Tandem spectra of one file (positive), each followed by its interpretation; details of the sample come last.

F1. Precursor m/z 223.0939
ions = {223.094: (100, "C10H16NaO4+ (precursor)"), 207.100: 3, 99.044: (3, "C5H7O2+"), 149.096: (2, "C10H13O+"), 95.049: (2, "C6H7O+"), 111.081: (2, "C7H11O+"), 165.091: (2, "C10H13O2+"), 123.081: (2, "C8H11O+"), 107.087: 2, 207.141: 2, 121.065: (2, "C8H9O+"), 205.084: (2, "C10H14NaO3+"), 119.086: (1, "C9H11+"), 93.070: (1, "C7H9+"), 121.101: (1, "C9H13+"), 147.081: (1, "C10H11O+"), 109.065: (1, "C7H9O+"), 137.060: (1, "C8H9O2+"), 105.070: (1, "C8H9+"), 161.098: 1, 137.096: (1, "C9H13O+"), 177.091: 1}
Annotation: C10H16NaO4+; most likely C10H16O4 as [M+Na]+. No structure assigned. tR 1.7 min.

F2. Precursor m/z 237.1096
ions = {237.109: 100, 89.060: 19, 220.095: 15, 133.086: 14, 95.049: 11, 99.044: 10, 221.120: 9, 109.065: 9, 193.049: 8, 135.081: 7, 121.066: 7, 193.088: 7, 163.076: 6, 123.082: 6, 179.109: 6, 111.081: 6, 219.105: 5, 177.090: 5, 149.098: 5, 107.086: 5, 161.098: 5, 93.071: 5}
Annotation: Best ion formula, uncertain: C11H18NaO4+. A better scan would help confirm this. tR 1.7 min.

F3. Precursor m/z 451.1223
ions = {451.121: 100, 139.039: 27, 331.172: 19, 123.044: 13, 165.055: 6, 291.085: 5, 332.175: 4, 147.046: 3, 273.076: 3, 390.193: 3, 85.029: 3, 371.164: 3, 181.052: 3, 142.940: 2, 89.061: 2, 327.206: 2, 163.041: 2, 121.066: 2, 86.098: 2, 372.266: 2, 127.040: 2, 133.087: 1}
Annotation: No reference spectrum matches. No confident formula. Small ions: 123.044 C7H7O2+, 85.029 C4H5O2+. tR 1.8 min.

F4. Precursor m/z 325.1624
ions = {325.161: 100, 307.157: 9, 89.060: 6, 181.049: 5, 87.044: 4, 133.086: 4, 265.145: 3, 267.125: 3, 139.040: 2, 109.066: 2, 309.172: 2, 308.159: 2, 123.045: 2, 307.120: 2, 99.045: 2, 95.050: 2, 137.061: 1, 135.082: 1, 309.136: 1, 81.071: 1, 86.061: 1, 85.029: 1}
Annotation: C15H26NaO6+; most likely C15H26O6 as [M+Na]+. No structure assigned. tR 1.8 min.

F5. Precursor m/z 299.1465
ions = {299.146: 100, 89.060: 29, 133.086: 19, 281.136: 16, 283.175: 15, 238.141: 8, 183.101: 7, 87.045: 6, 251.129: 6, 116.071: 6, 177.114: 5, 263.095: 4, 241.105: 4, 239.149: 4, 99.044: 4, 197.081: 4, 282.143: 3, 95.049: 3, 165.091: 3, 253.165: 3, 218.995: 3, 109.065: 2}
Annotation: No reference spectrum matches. No confident formula. Mass differences fit H2O to 281.136. Small ions: 116.071 C5H10NO2+, 109.065 C7H9O+, 99.044 C5H7O2+, 95.049 C6H7O+, 89.060 C4H9O2+, 87.045 C4H7O2+. Possible markers: 89.060 (polyethylene glycol unit). tR 1.8 min.

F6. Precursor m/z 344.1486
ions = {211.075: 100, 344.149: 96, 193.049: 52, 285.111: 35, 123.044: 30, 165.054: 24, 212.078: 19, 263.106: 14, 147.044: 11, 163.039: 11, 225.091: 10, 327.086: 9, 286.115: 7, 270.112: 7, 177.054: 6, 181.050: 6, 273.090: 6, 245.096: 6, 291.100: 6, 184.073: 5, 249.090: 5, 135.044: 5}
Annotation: Likely calcium adduct ion: CaC13H26N3O5+. tR 1.8 min.

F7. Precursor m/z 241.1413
ions = {241.141: (100, "C11H22NaO4+ (precursor)"), 181.084: (23, "C8H14NaO3+"), 109.065: (8, "C7H9O+"), 99.044: (7, "C5H7O2+"), 95.050: (5, "C6H7O+"), 123.080: (5, "C8H11O+"), 149.096: (4, "C10H13O+"), 135.080: (3, "C9H11O+"), 107.086: (3, "C8H11+"), 165.091: 3, 195.101: 3, 153.093: 3, 182.087: 3, 125.096: 3, 177.091: 3, 223.099: 3, 167.107: (3, "C10H15O2+"), 207.138: 3, 85.065: (2, "C5H9O+"), 95.086: (2, "C7H11+"), 137.096: (2, "C9H13O+"), 93.070: (2, "C7H9+")}
Annotation: Best ion formula, uncertain: C11H22NaO4+. tR 1.8 min.

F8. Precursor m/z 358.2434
ions = {87.045: (100, "C4H7O2+"), 175.096: (40, "C8H15O4+"), 217.038: 25, 263.148: (22, "C12H23O6+"), 197.080: 20, 140.068: 13, 131.070: (12, "C6H11O3+"), 185.081: (11, "C9H13O4+"), 235.049: 10, 89.060: (9, "C4H9O2+"), 113.060: (6, "C6H9O2+"), 125.061: 6, 358.246: (6, "C15H36NO8+ (precursor)"), 139.039: (5, "C7H7O3+"), 151.041: 5, 95.051: 5, 103.040: 5, 219.123: 5, 199.030: 4, 131.051: 4}
Annotation: Best ion formula, uncertain: C15H36NO8+. This ion alone may not settle the call. tR 1.8 min.

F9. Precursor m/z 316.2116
ions = {102.092: (100, "C5H12NO+"), 316.211: (53, "C16H30NO5+ (precursor)"), 123.117: (22, "C9H15+"), 263.091: 9, 103.095: 6, 170.057: 6, 200.103: 6, 197.081: 5, 185.081: (5, "C9H13O4+"), 81.070: (5, "C6H9+"), 115.039: (5, "C5H7O3+")}
Annotation: C16H30NO5+; most likely C16H29NO5 as [M+H]+. No structure assigned. tR 1.8 min.
Ranked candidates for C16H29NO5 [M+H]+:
COC(=O)CCC(=O)OCCN1C(C)(C)CC(O)CC1(C)C (0.11)
CC1(C)CC(OC(=O)CCCC(=O)O)CC(C)(C)N1CCO (in silico) (0.03)
COC(=O)CCC(=O)OC1CC(C)(C)N(CCO)C(C)(C)C1 (in silico) (0.03)
none of these (0.83)

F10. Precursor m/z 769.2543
ions = {139.039: (100, "C7H7O3+"), 185.081: (77, "C9H13O4+"), 123.044: (47, "C7H7O2+"), 291.086: (42, "C15H15O6+"), 165.054: (23, "C9H9O3+"), 147.044: (13, "C9H7O2+"), 153.054: (9, "C8H9O3+"), 186.084: 9, 140.042: 8, 207.065: (7, "C11H11O4+"), 292.089: 7, 151.039: (4, "C8H7O3+")}
Annotation: Best ion formula, uncertain: C35H45O19+. tR 1.9 min.

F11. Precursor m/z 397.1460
ions = {397.146: (100, "C17H26NaO9+ (precursor)"), 235.093: (15, "C11H16NaO4+"), 167.070: (13, "C9H11O3+"), 234.086: (12, "C11H15NaO4+•"), 185.042: (4, "C6H10NaO5+"), 184.073: (2, "C9H12O4+•"), 104.107: 2, 236.097: 2, 345.132: 1, 367.134: 1, 115.040: 1, 219.066: 1, 366.127: 1, 185.083: 1, 112.077: 1, 313.112: 1, 97.030: 1, 85.030: 1, 234.064: 1, 133.051: 1, 235.071: 1, 168.076: 1}
Annotation: C17H26NaO9+; most likely C17H26O9 as [M+Na]+. No structure assigned. tR 1.9 min.
Ranked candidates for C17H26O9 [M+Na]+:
Dihydrosyringin, COc1cc(CCCO)cc(OC)c1OC1OC(CO)C(O)C(O)C1O (0.25)
none of these (0.75)

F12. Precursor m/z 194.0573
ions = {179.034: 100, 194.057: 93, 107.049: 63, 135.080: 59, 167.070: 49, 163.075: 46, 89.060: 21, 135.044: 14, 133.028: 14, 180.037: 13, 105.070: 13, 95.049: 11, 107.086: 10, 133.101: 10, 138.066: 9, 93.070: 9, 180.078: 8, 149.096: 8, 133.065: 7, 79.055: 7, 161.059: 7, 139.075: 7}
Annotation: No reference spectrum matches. No confident formula. Small ions: 138.066 C6H8N3O+, 95.049 C6H7O+, 89.060 C4H9O2+, 79.055 C6H7+. Possible markers: 89.060 (polyethylene glycol unit). tR 1.9 min.

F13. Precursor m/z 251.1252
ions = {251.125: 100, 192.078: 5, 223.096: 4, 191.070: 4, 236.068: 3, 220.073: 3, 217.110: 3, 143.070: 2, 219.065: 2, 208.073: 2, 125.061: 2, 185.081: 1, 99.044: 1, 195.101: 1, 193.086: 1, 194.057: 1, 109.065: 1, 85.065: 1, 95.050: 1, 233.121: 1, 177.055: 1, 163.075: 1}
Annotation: C12H20NaO4+; most likely C12H20O4 as [M+Na]+. No structure assigned. tR 1.9 min.

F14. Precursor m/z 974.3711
ions = {185.081: (100, "C9H13O4+"), 209.081: (22, "C11H13O4+"), 281.102: (16, "C14H17O6+"), 227.091: (16, "C11H15O5+"), 153.054: (10, "C8H9O3+"), 186.084: 10, 498.149: (9, "C36H20NO2+"), 115.039: (8, "C5H7O3+"), 197.081: (6, "C10H13O4+"), 194.057: 6, 133.050: (6, "C5H9O4+"), 263.091: (5, "C14H15O5+"), 251.091: (5, "C13H15O5+"), 317.123: (5, "C14H21O8+"), 97.029: (5, "C5H5O2+"), 299.112: (5, "C14H19O7+"), 167.070: (4, "C9H11O3+"), 347.133: (4, "C15H23O9+")}
Annotation: Best ion formula, uncertain: C40H64NO26+. tR 1.9 min.

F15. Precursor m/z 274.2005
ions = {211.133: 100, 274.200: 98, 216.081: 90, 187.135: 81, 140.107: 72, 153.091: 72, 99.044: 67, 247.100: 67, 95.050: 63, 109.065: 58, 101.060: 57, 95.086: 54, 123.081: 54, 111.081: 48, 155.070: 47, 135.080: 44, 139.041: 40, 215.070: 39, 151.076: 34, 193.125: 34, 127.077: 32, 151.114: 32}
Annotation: Best ion formula, uncertain: C14H28NO4+. A better scan would help confirm this. tR 1.9 min.

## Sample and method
Source given for the study: environmental samples
Mass spectrometer: Q Exactive
Study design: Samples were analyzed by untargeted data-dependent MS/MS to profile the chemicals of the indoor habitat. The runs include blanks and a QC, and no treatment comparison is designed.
Setting: roommates apartment
Extract: 50% ethanol swab
Material: surface swab
Title: MS Human Habitat Group 4
Repository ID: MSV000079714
